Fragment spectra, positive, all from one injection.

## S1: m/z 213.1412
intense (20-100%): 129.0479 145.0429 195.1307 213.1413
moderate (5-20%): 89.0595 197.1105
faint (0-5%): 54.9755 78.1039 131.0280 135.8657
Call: Losses from the precursor: H2O to 195.1307. Formula: undetermined. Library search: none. Elutes at 230 s.

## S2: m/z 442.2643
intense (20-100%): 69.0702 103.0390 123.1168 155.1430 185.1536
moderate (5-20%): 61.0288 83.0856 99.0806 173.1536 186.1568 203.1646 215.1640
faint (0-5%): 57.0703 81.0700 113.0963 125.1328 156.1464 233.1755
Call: Ion C19H40NO10+, likely [M+NH4]+ of C19H36O10; structure open. Elutes at 228 s.
Peak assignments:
- 233.1755 = C12H25O4+
- 215.1640 = C12H23O3+
- 203.1646 = C11H23O3+
- 185.1536 = C11H21O2+
- 173.1536 = C10H21O2+
- 155.1430 = C10H19O+
- 125.1328 = C9H17+
- 123.1168 = C9H15+
- 103.0390 = C4H7O3+
- 99.0806 = C6H11O+
- 83.0856 = C6H11+
- 81.0700 = C6H9+
- 69.0702 = C5H9+
- 61.0288 = C2H5O2+

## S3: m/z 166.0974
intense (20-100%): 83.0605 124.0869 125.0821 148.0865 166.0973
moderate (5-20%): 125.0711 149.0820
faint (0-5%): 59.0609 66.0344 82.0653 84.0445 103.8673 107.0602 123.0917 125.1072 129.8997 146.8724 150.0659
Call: Ion C8H12N3O+, likely [M+H]+ of C8H11N3O; structure open. Elutes at 230 s.
Peak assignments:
- 166.0973 = C8H12N3O+ (precursor)
- 148.0865 = C8H10N3+
- 125.0711 = C6H9N2O+
- 124.0869 = C6H10N3+
- 107.0602 = C6H7N2+
- 84.0445 = C4H6NO+
- 83.0605 = C4H7N2+
Possible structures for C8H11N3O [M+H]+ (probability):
- N-(2,5-dimethylpyrimidin-4-yl)acetamide, CC(=O)Nc1nc(C)ncc1C (in silico) (9%)
- CC(=O)Nc1cnc(C)nc1C (in silico) (4%)
- CC(=O)Nc1nc(C)cnc1C (in silico) (4%)
- not listed (83%)

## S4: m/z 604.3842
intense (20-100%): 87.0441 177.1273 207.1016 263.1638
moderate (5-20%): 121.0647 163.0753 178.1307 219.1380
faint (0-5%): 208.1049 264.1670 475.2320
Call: Tentatively Cc1cc(CCC(=O)OCCOCCOCCOC(=O)CCc2cc(C)c(O)c(C(C)(C)C)c2)cc(C(C)(C)C)c1O (C34H50O8, [M+NH4]+). Elutes at 234 s.
Peak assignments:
- 263.1638 = C16H23O3+
- 219.1380 = C14H19O2+
- 207.1016 = C12H15O3+
- 177.1273 = C12H17O+
- 163.0753 = C10H11O2+
- 121.0647 = C8H9O+
- 87.0441 = C4H7O2+
Possible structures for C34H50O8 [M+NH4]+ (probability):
- Cc1cc(CCC(=O)OCCOCCOCCOC(=O)CCc2cc(C)c(O)c(C(C)(C)C)c2)cc(C(C)(C)C)c1O (62%)
- not listed (38%)

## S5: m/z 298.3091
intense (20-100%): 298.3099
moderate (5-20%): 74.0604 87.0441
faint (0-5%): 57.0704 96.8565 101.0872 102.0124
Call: By mass alone: 87.0441 C4H7O2+, 74.0604 C3H8NO+, 57.0704 C4H9+. Formula: undetermined. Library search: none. Elutes at 238 s.

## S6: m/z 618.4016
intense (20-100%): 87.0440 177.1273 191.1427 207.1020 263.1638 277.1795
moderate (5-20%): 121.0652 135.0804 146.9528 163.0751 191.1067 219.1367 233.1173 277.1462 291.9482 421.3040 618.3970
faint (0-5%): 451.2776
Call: Ion C35H56NO8+, likely [M+NH4]+ of C35H52O8; structure open. Elutes at 240 s.
Peak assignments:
- 618.3970 = C35H56NO8+ (precursor)
- 277.1795 = C17H25O3+
- 263.1638 = C16H23O3+
- 233.1173 = C14H17O3+
- 207.1020 = C12H15O3+
- 191.1427 = C13H19O+
- 191.1067 = C12H15O2+
- 177.1273 = C12H17O+
- 163.0751 = C10H11O2+
- 135.0804 = C9H11O+
- 121.0652 = C8H9O+
- 87.0440 = C4H7O2+
Possible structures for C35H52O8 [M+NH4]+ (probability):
- COc1c(C)cc(CCC(=O)OCCOCCOCCOC(=O)CCc2cc(C)c(O)c(C(C)(C)C)c2)cc1C(C)(C)C (6%)
- CCC(C)(C)c1cc(CCC(=O)OCCOCCOCCOC(=O)CCc2cc(C)c(O)c(C(C)(C)C)c2)cc(C)c1O (in silico) (5%)
- Cc1cc(CCC(=O)OCCOCCOCCOC(=O)CCc2cc(C(C)(C)C)c(O)c(C)c2C)cc(C(C)(C)C)c1O (in silico) (3%)
- not listed (86%)

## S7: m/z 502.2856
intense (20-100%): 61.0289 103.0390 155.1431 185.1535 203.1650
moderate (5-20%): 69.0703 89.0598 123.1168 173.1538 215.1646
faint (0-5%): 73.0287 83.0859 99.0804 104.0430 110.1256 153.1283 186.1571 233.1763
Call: Ion C21H44NO12+, likely [M+NH4]+ of C21H40O12; structure open. Elutes at 232 s.
Peak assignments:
- 215.1646 = C12H23O3+
- 203.1650 = C11H23O3+
- 185.1535 = C11H21O2+
- 173.1538 = C10H21O2+
- 155.1431 = C10H19O+
- 123.1168 = C9H15+
- 103.0390 = C4H7O3+
- 89.0598 = C4H9O2+
- 83.0859 = C6H11+
- 73.0287 = C3H5O2+
- 69.0703 = C5H9+
- 61.0289 = C2H5O2+

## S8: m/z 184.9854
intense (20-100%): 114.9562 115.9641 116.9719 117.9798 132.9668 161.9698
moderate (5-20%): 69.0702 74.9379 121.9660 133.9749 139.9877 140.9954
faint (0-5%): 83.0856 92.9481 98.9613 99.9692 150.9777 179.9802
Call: Likely inorganic or metal-containing ion. Elutes at 229 s.

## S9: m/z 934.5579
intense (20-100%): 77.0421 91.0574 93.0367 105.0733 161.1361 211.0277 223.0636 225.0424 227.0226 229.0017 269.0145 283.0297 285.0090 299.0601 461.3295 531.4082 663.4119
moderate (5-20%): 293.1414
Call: Formula: undetermined. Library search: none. Elutes at 237 s.

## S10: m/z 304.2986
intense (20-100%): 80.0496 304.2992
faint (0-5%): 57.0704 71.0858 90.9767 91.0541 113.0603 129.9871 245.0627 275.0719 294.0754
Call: By mass alone: 91.0541 C7H7+, 80.0496 C5H6N+, 71.0858 C5H11+, 57.0704 C4H9+. Tentative formulas, best first: C21H38N+ (49% of fragment height). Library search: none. Elutes at 238 s.

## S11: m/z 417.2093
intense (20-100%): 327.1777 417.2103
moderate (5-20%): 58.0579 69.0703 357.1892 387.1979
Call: Tentative composition C18H34NaO9+. Elutes at 238 s.
Peak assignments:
- 417.2103 = C18H34NaO9+ (precursor)
- 387.1979 = C17H32NaO8+
- 357.1892 = C16H30NaO7+
- 327.1777 = C15H28NaO6+
- 69.0703 = C5H9+

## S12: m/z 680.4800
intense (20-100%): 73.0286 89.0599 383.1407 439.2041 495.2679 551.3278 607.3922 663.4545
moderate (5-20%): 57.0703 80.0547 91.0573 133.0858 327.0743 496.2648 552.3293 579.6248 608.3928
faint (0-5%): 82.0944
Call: The ion is C42H67NO4P+. Likely class: Organic phosphoric acids and derivatives. Elutes at 241 s.
Peak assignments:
- 663.4545 = C42H64O4P+
- 607.3922 = C38H56O4P+
- 551.3278 = C34H48O4P+
- 439.2041 = C26H32O4P+
- 383.1407 = C22H24O4P+
- 57.0703 = C4H9+

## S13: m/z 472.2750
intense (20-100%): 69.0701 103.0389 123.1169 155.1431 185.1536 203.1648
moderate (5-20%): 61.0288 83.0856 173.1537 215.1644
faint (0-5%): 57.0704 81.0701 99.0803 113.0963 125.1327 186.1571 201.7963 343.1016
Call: Ion C20H42NO11+, likely [M+NH4]+ of C20H38O11; structure open. Elutes at 231 s.
Peak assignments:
- 215.1644 = C12H23O3+
- 203.1648 = C11H23O3+
- 185.1536 = C11H21O2+
- 173.1537 = C10H21O2+
- 155.1431 = C10H19O+
- 123.1169 = C9H15+
- 103.0389 = C4H7O3+
- 99.0803 = C6H11O+
- 83.0856 = C6H11+
- 69.0701 = C5H9+
- 61.0288 = C2H5O2+
- 57.0704 = C4H9+

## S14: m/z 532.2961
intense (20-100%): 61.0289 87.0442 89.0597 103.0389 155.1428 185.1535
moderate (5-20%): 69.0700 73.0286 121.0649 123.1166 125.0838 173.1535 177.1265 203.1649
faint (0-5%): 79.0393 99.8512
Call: Tentative composition C22H46NO13+. The call may need more than this one scan. Elutes at 239 s.
Peak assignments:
- 203.1649 = C11H23O3+
- 185.1535 = C11H21O2+
- 177.1265 = C12H17O+
- 173.1535 = C10H21O2+
- 155.1428 = C10H19O+
- 123.1166 = C9H15+
- 121.0649 = C8H9O+
- 103.0389 = C4H7O3+
- 89.0597 = C4H9O2+
- 87.0442 = C4H7O2+
- 79.0393 = C2H7O3+
- 73.0286 = C3H5O2+
- 69.0700 = C5H9+
- 61.0289 = C2H5O2+
Possible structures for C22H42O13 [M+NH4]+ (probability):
- O=C(O)CCC(=O)OCCOCCOCCOCCOCCOCCOCCOCCOCCO (in silico) (8%)
- O=C(O)CCOCCOCCOCCOCCOCCOCCOCCOCCOCCC(=O)O (6%)
- not listed (86%)

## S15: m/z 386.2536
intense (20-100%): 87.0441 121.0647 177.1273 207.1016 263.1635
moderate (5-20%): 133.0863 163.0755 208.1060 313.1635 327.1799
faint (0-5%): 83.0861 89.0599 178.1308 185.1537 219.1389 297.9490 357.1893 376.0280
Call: Likely Cc1cc(CCC(=O)OCCOCCOCCO)cc(C(C)(C)C)c1O (C20H32O6, [M+NH4]+). Elutes at 235 s.
Peak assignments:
- 327.1799 = C17H27O6+
- 313.1635 = C16H25O6+ (piece *c1cc(CCC(=O)OCCOCCOCCO)cc(C)c1O)
- 207.1016 = C12H15O3+
- 177.1273 = C12H17O+ (piece *Cc1cc(C)c(O)c(C(C)(C)C)c1)
- 163.0755 = C10H11O2+
- 133.0863 = C6H13O3+ (piece *CCOCCOCCO)
- 121.0647 = C8H9O+
- 87.0441 = C4H7O2+
Possible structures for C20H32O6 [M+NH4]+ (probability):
- Cc1cc(CCC(=O)OCCOCCOCCO)cc(C(C)(C)C)c1O (80%)
- not listed (20%)

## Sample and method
Instrument: Q Exactive
Study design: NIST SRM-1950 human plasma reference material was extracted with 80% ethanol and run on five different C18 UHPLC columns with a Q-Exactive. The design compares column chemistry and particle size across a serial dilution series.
This injection: method: Kinetex 1.3 um C18; run type: blank
Dataset: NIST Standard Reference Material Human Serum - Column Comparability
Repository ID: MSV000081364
